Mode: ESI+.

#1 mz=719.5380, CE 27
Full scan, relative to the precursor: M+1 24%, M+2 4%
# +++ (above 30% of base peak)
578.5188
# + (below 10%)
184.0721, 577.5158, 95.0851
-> Best ion formula, uncertain: C39H77NO8P+. Class: Glycerophospholipids. What was isolated is the M+1 isotope of that ion. Observed at 11.4 min.

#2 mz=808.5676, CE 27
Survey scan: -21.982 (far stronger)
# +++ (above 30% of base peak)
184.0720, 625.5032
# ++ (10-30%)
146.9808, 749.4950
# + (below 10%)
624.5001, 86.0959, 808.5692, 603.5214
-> Best ion formula, uncertain: C42H83NO11P+. This spectrum alone may not be enough to confirm it. Observed at 11.3 min.
Chance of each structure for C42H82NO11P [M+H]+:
CCCCCCCCCCCCCCCC(=O)OCC(COP(=O)([O-])OCC[N+](C)(C)C)OC(=O)CCCCCCCC1OOC(CCCCCCCC)O1, p=0.24
other, p=0.76
Peak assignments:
86.0959 C5H12N+
184.0720 C5H15NO4P+
749.4950 C39H74O11P+ loss of C3H9N
808.5692 C42H83NO11P+ precursor

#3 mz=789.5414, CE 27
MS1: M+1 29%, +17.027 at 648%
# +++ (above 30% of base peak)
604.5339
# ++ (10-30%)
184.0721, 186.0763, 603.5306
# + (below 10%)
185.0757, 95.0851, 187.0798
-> Probably PS 36:2, C42H78NO10P, as [M+H]+. What was isolated is the M+1 isotope of that ion. Observed at 11.2 min.

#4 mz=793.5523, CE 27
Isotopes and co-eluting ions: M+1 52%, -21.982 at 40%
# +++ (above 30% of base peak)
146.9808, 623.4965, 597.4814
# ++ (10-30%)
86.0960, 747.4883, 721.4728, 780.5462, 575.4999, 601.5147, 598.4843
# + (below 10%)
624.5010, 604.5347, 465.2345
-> Reads as multiply charged ion. This ion alone may not settle the call. Observed at 11.3 min.

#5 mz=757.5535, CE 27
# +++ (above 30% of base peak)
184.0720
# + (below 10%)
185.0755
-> Probably PC 34:3, C42H78NO8P, as [M+H]+. What was isolated is the M+1 isotope of that ion. Observed at 11.2 min.

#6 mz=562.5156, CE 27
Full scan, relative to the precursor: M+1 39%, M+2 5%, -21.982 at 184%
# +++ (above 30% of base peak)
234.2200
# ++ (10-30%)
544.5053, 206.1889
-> Tentatively the lipid Cer 36:3;O2 (C36H67NO3, [M+H]+). Observed at 11.5 min.
Peak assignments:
206.1889 C14H24N+
234.2200 C16H28N+
544.5053 C36H66NO2+ loss of H2O

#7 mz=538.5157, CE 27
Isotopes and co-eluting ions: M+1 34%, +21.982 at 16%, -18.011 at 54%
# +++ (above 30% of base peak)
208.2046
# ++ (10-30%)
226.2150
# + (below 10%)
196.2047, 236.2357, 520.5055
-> Tentatively the lipid Cer 34:1;O2 (C34H67NO3, [M+H]+). Observed at 11.5 min.
Peak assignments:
196.2047 C13H26N+
208.2046 C14H26N+
226.2150 C14H28NO+
236.2357 C16H30N+
520.5055 C34H66NO2+ loss of H2O

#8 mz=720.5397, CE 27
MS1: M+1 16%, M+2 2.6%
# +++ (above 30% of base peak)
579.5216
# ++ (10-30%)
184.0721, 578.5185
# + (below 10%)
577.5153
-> Mass differences fit C2H8NO4P to 579.5216. Tentative formulas, best first: C42H74NO8+, score 0.29. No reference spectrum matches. Observed at 11.4 min.

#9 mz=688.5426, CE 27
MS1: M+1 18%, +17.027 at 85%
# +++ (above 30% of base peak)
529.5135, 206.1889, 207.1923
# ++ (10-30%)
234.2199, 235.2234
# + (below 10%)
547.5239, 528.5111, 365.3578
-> Ion formula C38H76N2O6P+; adduct and structure open. What was isolated is the M+1 isotope of that ion. Observed at 11.2 min.

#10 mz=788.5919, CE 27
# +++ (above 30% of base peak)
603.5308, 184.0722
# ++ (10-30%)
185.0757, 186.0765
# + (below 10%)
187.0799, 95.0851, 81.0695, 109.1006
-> Best ion formula, uncertain: C42H83N3O8P+. This ion alone may not settle the call. The spectrum may be mixed. Observed at 11.2 min.
Peak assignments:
81.0695 C6H9+
95.0851 C7H11+
109.1006 C8H13+

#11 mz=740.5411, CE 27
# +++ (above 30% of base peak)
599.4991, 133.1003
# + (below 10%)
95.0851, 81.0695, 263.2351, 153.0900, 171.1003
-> Tentative formulas, best first: C38H79NO10P+, score 0.19. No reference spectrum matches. The spectrum may be mixed. Observed at 11.2 min.

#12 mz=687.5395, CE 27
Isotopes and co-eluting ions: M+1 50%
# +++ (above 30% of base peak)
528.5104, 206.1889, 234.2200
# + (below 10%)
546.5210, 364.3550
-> Probably PE-Cer 36:2;O2, C38H75N2O6P, as [M+H]+. Observed at 11.2 min.
Peak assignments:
206.1889 C14H24N+
234.2200 C16H28N+
364.3550 C24H46NO+
528.5104 C36H66NO+
546.5210 C36H68NO2+

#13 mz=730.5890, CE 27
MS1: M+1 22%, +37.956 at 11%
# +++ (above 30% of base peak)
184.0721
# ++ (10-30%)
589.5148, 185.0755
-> Probably SM 36:2;O2, C41H81N2O6P, as [M+H]+. What was isolated is the M+1 isotope of that ion. Observed at 11.4 min.

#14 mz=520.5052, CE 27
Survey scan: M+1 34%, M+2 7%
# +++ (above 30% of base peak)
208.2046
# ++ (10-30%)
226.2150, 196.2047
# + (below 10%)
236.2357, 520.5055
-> Probably Cer 34:1;O2, C34H67NO3, as [M+H-H2O]+. Observed at 11.5 min.
Peak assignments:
196.2047 C13H26N+
208.2046 C14H26N+
226.2150 C14H28NO+
236.2357 C16H30N+
520.5055 C34H66NO2+ precursor

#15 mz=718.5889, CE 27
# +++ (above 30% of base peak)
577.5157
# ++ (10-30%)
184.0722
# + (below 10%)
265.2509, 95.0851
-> Best ion formula, uncertain: C40H82N2O6P+. What was isolated is the M+1 isotope of that ion. The spectrum may be mixed. Observed at 11.5 min.

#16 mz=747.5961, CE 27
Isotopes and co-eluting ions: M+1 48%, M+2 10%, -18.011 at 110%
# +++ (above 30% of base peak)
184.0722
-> Best ion formula, uncertain: C41H82N2O7P+. What was isolated is the M+2 isotope of that ion. Observed at 11.5 min.

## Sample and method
Source: Helicoverpa armigera
Instrument: Thermo Fusion Tribrid Orbitrap
Time: mid response (12-24 h)
Medium: artificial diet
Material: whole larvae
Method: positive mode
Treatment: artificial diet (control)
This injection: sample source: Mid
Project: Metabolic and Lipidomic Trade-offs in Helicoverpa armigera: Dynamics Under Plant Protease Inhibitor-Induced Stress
